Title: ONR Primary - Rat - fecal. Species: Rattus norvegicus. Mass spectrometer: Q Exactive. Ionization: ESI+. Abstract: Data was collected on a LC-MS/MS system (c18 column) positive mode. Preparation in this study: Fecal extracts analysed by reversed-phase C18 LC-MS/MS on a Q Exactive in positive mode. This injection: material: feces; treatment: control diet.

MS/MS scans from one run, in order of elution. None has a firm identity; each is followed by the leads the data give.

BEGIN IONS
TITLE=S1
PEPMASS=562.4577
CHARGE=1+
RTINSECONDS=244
53.9426 5
79.9031 6
84.0808 9 C5H10N+
100.0757 53 C5H10NO+
105.9046 6
216.9613 8
423.9806 7
432.3452 27
562.4576 100 precursor
END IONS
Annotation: Tentatively N-acetyl-spermidine-CDCA, CC(=O)NCCCCNCCCNC(=O)CCC(C)C1CCC2C3C(O)CC4CC(O)CCC4(C)C3CCC12C or a related isomer (C33H59N3O4, [M+H]+).
Possible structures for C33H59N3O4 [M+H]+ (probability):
  0.17 CC(=O)NCCCCNCCCNC(=O)CCC(C)C1CCC2C3CCC4CC(O)CCC4(C)C3CC(O)C12C
  0.07 CC(=O)NCCCCNCCCNC(=O)CCC(C)C1CCC2C3CC(O)C4CC(O)CCC4(C)C3CCC12C
  0.03 N-acetyl-spermidine-CDCA, CC(=O)NCCCCNCCCNC(=O)CCC(C)C1CCC2C3C(O)CC4CC(O)CCC4(C)C3CCC12C
  0.73 other

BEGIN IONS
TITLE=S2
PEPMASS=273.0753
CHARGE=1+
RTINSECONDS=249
91.9068 4
120.1059 4
147.0441 53 C9H7O2+
153.0184 65 C7H5O4+
255.2106 6
273.0757 100 precursor
END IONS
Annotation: Tentatively naringenin, O=C1CC(c2ccc(O)cc2)Oc2cc(O)cc(O)c21 or a related isomer (C15H12O5, [M+H]+).
Possible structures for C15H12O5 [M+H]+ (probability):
  0.30 Naringenin chalcone, O=C(C=Cc1ccc(O)cc1)c1c(O)cc(O)cc1O
  0.16 naringenin, O=C1CC(c2ccc(O)cc2)Oc2cc(O)cc(O)c21
  0.54 other

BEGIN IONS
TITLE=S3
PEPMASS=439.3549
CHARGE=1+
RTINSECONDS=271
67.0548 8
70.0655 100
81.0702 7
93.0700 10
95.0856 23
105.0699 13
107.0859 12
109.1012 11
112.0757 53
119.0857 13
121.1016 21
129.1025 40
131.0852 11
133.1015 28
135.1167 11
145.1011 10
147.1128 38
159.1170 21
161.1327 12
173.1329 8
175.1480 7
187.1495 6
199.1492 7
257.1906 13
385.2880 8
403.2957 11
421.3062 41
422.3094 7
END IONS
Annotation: By mass alone: 173.1329 C13H17+, 161.1327 C12H17+, 159.1170 C12H15+, 147.1128 C6H15N2O2+, 145.1011 C11H13+, 135.1167 C10H15+, 133.1015 C10H13+, 131.0852 C10H11+, 129.1025 C6H13N2O+, 121.1016 C9H13+, 119.0857 C9H11+, 109.1012 C8H13+, 107.0859 C8H11+, 105.0699 C8H9+, 95.0856 C7H11+, 93.0700 C7H9+, 81.0702 C6H9+, 70.0655 C4H8N+, 67.0548 C5H7+. Possible markers: 70.0655 (proline immonium).
